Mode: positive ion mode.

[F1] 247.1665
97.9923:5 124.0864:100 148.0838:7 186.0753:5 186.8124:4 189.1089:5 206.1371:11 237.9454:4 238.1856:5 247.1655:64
Ion formula C12H19N6+; adduct and structure open. A better scan would help confirm this. (p = 0.97). RT = 599 s.
Annotated peaks: 124.0864 = C6H10N3+ | 247.1655 = C12H19N6+ precursor

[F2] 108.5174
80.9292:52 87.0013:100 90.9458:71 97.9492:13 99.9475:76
Reads as inorganic or metal-containing ion. (p = 0.80). RT = 600 s

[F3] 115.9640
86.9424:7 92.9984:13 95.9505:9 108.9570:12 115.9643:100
Reads as inorganic or metal-containing ion. A better scan would help confirm this. (p = 0.74). RT = 599 s

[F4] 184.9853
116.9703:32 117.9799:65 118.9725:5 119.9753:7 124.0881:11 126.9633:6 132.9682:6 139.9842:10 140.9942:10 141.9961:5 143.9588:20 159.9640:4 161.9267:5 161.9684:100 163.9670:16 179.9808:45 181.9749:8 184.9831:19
Reads as inorganic or metal-containing ion. (p = 0.80). RT = 599 s

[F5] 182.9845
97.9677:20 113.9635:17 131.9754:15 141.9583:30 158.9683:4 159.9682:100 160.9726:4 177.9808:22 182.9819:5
Reads as inorganic or metal-containing ion. (p = 0.80). RT = 600 s

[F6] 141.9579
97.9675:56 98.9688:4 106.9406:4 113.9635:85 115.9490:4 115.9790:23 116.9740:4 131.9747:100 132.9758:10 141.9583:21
Reads as inorganic or metal-containing ion. (p = 0.80). RT = 601 s

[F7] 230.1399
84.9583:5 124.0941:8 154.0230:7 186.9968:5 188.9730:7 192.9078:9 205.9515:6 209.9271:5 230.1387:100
Tentative composition C12H16N5+. Another ion of the same compound would help confirm this. RT = 599 s

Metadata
Source: Homo sapiens
MS platform: maXis
Preparation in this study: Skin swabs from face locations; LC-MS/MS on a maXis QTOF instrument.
Time: day 14, 0 hours after use
Material: facial skin swab
Treatment: Colgate facial cleanser
Title: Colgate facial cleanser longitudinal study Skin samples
